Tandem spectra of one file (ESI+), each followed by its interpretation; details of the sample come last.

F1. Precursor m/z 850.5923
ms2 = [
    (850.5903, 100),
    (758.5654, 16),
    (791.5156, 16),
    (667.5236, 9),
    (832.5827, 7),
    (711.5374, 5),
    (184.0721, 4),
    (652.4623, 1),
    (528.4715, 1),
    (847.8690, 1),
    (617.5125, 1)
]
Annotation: Tentatively the lipid PC 38:3;O (C46H86NO9P, [M+Na]+). (p = 0.69). Observed at 5.6 min.
Peak formulas, by exact mass: 850.5903 = C46H86NNaO9P+ precursor | 832.5827 = C46H84NNaO8P+ | 791.5156 = C43H77NaO9P+ | 652.4623 = C35H68NNaO6P+

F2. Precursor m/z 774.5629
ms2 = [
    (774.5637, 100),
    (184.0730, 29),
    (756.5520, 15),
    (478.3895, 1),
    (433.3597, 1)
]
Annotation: Likely the lipid PC 34:2;O (C42H80NO9P, [M+H]+). (p = 0.81). Observed at 5.6 min.
Peak formulas, by exact mass: 774.5637 = C42H81NO9P+ precursor | 756.5520 = C42H79NO8P+ | 478.3895 = C29H52NO4+ | 184.0730 = C5H15NO4P+

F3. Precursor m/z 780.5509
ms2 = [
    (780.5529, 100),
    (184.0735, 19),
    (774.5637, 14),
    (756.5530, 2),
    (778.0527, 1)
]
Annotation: C44H79NO8P+; most likely C44H78NO8P as [M+H]+. No structure assigned. Likely class: Glycerophospholipids. (p = 0.81). Observed at 5.6 min.
Peak formulas, by exact mass: 780.5529 = C44H79NO8P+ precursor | 184.0735 = C5H15NO4P+

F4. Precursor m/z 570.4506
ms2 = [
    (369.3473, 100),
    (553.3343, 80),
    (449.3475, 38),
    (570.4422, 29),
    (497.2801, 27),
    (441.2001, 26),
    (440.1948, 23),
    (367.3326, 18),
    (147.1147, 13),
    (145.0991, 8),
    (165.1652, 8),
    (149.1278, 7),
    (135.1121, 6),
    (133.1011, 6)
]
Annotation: Small ions: 149.1278 C6H17N2O2+, 135.1121 C5H15N2O2+, 133.1011 C10H13+. Observed at 5.7 min.

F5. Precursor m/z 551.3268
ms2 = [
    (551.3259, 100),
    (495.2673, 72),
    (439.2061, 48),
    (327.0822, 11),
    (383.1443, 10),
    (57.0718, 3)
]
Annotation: Best ion formula, uncertain: C34H48O4P+. This ion alone may not settle the call. (p = 0.88). Observed at 5.7 min.
Peak formulas, by exact mass: 551.3259 = C34H48O4P+ precursor | 495.2673 = C30H40O4P+

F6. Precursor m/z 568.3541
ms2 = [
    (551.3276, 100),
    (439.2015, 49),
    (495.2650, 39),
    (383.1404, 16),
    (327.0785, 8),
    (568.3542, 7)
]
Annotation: C34H51NO4P+; most likely C34H47O4P as [M+NH4]+. No structure assigned. (p = 0.90). Observed at 5.7 min.
Peak formulas, by exact mass: 568.3542 = C34H51NO4P+ precursor | 551.3276 = C34H48O4P+ | 495.2650 = C30H40O4P+ | 439.2015 = C26H32O4P+ | 383.1404 = C22H24O4P+ | 327.0785 = C18H16O4P+
Possible structures for C34H47O4P [M+NH4]+ (probability): 22% bis(2,4-ditert-butylphenyl) phenyl phosphate, CC(C)(C)c1ccc(OP(=O)(Oc2ccccc2)Oc2ccc(C(C)(C)C)cc2C(C)(C)C)c(C(C)(C)C)c1 | 12% CC(C)(C)c1ccc(OP(=O)(Oc2ccc(C(C)(C)C)cc2)Oc2ccc(C(C)(C)C)cc2C(C)(C)C)cc1 (in silico) | 66% none of these

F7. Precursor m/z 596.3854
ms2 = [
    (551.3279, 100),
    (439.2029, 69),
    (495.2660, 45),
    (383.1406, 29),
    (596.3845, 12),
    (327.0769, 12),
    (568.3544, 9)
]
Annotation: Losses from the precursor: C2H7N to 551.3279. Formula candidates: C36H55NO4P+, score 0.13. Observed at 5.7 min.

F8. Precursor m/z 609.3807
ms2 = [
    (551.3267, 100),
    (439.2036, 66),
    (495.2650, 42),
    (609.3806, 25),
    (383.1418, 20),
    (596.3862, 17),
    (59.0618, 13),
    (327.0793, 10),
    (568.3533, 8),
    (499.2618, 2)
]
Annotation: Best ion formula, uncertain: C36H54N2O4P+. This ion alone may not settle the call. (p = 0.87). Observed at 5.7 min.
Peak formulas, by exact mass: 609.3806 = C36H54N2O4P+ precursor | 568.3533 = C34H51NO4P+ | 551.3267 = C34H48O4P+ | 495.2650 = C30H40O4P+ | 439.2036 = C26H32O4P+ | 383.1418 = C22H24O4P+

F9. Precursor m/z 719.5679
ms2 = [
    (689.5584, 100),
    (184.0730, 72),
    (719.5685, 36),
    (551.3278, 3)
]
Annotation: C39H80N2O7P+; most likely C39H79N2O7P as [M+H]+. No structure assigned. (p = 0.83). Observed at 5.7 min.
Peak formulas, by exact mass: 719.5685 = C39H80N2O7P+ precursor | 689.5584 = C38H78N2O6P+ | 184.0730 = C5H15NO4P+

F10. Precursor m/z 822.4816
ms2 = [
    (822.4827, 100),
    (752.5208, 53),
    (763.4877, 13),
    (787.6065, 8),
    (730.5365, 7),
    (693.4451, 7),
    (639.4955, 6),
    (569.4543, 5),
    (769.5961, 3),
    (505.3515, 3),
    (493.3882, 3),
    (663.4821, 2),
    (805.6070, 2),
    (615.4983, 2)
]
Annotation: Best ion formula, uncertain: C48H69KN3O6+. This ion alone may not settle the call. Observed at 5.8 min.

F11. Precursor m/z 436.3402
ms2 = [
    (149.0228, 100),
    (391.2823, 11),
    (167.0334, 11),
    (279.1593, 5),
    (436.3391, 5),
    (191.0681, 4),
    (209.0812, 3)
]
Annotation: Best ion formula, uncertain: C26H46NO4+. Possibly formed in the source. (p = 0.69). Observed at 5.8 min.
Peak formulas, by exact mass: 436.3391 = C26H46NO4+ precursor | 391.2823 = C24H39O4+ | 279.1593 = C16H23O4+ | 167.0334 = C8H7O4+ | 149.0228 = C8H5O3+

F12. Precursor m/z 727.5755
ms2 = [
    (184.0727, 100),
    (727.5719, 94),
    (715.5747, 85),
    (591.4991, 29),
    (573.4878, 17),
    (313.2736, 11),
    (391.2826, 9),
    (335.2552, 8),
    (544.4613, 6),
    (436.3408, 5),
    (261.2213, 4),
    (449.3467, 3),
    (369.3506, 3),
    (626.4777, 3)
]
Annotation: C41H80N2O6P+; most likely C41H79N2O6P as [M+H]+. No structure assigned. Likely class: Sphingolipids. (p = 0.75). Observed at 5.8 min.
Peak formulas, by exact mass: 727.5719 = C41H80N2O6P+ precursor | 313.2736 = C19H37O3+ | 184.0727 = C5H15NO4P+

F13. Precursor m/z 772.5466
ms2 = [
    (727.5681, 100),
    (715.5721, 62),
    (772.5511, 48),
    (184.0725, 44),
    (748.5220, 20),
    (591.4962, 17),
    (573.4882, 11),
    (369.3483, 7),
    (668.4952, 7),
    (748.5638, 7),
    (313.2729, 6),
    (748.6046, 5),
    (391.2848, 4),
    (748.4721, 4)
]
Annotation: Best ion formula, uncertain: C42H79NO9P+. Observed at 5.9 min.

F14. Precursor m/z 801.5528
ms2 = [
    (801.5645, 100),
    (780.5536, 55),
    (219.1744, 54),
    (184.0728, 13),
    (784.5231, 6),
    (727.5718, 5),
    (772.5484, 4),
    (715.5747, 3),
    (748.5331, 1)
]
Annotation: Best ion formula, uncertain: C48H73N4O6+. A better scan would help confirm this. (p = 0.73). Observed at 5.9 min.
Peak formulas, by exact mass: 784.5231 = C48H70N3O6+ | 219.1744 = C15H23O+

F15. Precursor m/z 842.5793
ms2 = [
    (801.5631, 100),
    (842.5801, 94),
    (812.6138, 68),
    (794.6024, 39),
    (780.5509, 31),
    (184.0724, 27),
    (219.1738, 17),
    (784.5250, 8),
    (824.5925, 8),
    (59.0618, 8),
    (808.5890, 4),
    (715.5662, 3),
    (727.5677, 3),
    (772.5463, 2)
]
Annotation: Best ion formula, uncertain: C50H76N5O6+. This ion alone may not settle the call. (p = 0.51). Observed at 5.9 min.
Peak formulas, by exact mass: 842.5801 = C50H76N5O6+ precursor | 801.5631 = C49H75N3O6+• | 784.5250 = C48H70N3O6+ | 780.5509 = C49H72N4O4+• | 219.1738 = C15H23O+

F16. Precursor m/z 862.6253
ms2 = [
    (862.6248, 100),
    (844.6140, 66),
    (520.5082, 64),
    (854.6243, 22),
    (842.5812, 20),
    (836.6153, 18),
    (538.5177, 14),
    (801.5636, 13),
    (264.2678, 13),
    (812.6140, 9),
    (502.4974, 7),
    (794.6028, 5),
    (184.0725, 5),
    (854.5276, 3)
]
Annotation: Tentatively the lipid Hex2Cer 34:1;O2 (C46H87NO13, [M+H]+). (p = 0.63). Observed at 5.9 min.
Peak formulas, by exact mass: 862.6248 = C46H88NO13+ precursor | 844.6140 = C46H86NO12+ | 538.5177 = C34H68NO3+ | 520.5082 = C34H66NO2+ | 502.4974 = C34H64NO+ | 264.2678 = C18H34N+

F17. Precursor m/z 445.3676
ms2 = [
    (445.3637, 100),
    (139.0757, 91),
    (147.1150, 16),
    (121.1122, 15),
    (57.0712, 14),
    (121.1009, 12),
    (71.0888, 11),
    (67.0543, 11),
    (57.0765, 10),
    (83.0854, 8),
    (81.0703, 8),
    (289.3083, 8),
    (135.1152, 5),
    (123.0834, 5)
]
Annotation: The ion is C29H49O3+. A better scan would help confirm this. (p = 0.96). Observed at 5.9 min.
Peak formulas, by exact mass: 445.3637 = C29H49O3+ precursor | 139.0757 = C8H11O2+ | 121.1009 = C9H13+ | 83.0854 = C6H11+ | 81.0703 = C6H9+ | 67.0543 = C5H7+
Possible structures for C29H48O3 [M+H]+ (probability): 7% CC(=CCC1=C(C)C(=O)C2(C)OC2(C)C1=O)CCCC(C)CCCC(C)CCCC(C)C | 3% Cc1c(C)c2c(c(C=O)c1O)CCC(C)(CCCC(C)CCCC(C)CCCC(C)C)O2 | 90% none of these

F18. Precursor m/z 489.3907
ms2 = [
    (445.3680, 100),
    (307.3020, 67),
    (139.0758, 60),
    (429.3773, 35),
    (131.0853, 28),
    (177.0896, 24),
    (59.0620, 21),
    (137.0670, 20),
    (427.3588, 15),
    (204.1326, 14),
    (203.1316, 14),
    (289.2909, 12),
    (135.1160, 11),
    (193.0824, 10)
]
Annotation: Small ions: 139.0758 C8H11O2+, 135.1160 C10H15+, 131.0853 C10H11+. Observed at 5.9 min.

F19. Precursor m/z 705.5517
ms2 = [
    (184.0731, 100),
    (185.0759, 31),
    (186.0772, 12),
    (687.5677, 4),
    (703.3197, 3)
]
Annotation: Tentatively the lipid SM 33:1;O3 (C38H77N2O7P, [M+H]+). (p = 0.59). Observed at 6.0 min.
Peak formulas, by exact mass: 184.0731 = C5H15NO4P+

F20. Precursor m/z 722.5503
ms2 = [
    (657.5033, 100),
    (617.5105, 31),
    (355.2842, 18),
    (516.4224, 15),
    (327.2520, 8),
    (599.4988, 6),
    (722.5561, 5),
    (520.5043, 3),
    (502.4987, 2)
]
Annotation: Formula candidates: C37H76N3O10+, score 0.14; C42H76NO8+, score 0.13. Observed at 6.1 min.

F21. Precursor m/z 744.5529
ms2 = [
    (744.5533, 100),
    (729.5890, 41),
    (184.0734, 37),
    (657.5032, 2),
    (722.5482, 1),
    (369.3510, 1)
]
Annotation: The ion is C41H79NO8P+. Observed at 6.1 min.

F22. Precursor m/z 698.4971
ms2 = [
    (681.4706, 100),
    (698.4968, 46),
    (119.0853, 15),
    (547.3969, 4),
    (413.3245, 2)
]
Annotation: Best ion formula, uncertain: C42H68NO7+. (p = 0.58). Observed at 6.2 min.
Peak formulas, by exact mass: 698.4968 = C42H68NO7+ precursor | 681.4706 = C42H65O7+ | 119.0853 = C9H11+
Possible structures for C42H64O7 [M+NH4]+ (probability): 14% CCCCCCCCCCCCCCCCCC(=O)OCC(O)C1OC(c2ccc(C)c(C)c2)OC2COC(c3ccc(C)c(C)c3)OC21 | 86% none of these

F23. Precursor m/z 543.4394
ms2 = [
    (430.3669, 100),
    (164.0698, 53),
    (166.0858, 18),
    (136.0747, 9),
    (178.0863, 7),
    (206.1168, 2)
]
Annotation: Best ion formula, uncertain: C35H59O4+. This ion alone may not settle the call. Much of the strong signal is not assigned to this ion. Observed at 6.2 min.

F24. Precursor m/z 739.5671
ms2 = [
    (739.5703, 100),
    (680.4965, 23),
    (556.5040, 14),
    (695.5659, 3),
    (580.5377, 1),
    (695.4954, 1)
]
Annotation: Tentatively the lipid SM 35:1;O2 (C40H81N2O6P, [M+Na]+). (p = 0.54). Observed at 6.3 min.
Peak formulas, by exact mass: 739.5703 = C40H81N2NaO6P+ precursor | 680.4965 = C37H72NNaO6P+

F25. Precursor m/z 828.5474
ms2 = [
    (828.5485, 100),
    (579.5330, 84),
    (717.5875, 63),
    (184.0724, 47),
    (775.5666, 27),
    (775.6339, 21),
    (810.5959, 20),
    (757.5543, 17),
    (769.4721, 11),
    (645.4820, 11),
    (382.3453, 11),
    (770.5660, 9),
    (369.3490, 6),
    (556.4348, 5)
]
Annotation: Likely the lipid PC 38:6 (C46H80NO8P, [M+Na]+). This ion alone may not settle the call. (p = 0.75). Observed at 6.3 min.
Peak formulas, by exact mass: 828.5485 = C46H80NNaO8P+ precursor | 775.5666 = C46H80O7P+ | 769.4721 = C43H71NaO8P+

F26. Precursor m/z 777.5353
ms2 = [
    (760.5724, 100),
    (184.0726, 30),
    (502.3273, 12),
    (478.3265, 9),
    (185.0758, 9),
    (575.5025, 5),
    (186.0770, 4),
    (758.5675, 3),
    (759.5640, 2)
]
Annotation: Best ion formula, uncertain: C40H78N2O10P+. Much of the strong signal is not assigned to this ion. Observed at 6.5 min.

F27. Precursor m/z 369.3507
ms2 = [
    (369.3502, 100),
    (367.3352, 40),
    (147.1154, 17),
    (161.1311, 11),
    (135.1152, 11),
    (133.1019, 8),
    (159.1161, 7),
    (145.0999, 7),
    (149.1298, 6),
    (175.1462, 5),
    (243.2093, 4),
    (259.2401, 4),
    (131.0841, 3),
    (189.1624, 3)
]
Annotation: The ion is C27H45+. Observed at 6.7 min.

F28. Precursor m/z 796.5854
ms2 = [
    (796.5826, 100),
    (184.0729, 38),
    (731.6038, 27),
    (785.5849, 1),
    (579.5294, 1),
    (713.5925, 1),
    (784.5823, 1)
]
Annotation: Best ion formula, uncertain: C45H83NO8P+. Likely class: Glycerophospholipids. (p = 0.83). Observed at 6.7 min.
Peak formulas, by exact mass: 796.5826 = C45H83NO8P+ precursor | 184.0729 = C5H15NO4P+

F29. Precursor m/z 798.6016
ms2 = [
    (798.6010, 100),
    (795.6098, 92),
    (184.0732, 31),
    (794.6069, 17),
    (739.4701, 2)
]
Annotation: Best ion formula, uncertain: C45H85NO8P+. A better scan would help confirm this. Observed at 6.9 min.

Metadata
Species: Homo sapiens
Sample: material: plasma
Dataset: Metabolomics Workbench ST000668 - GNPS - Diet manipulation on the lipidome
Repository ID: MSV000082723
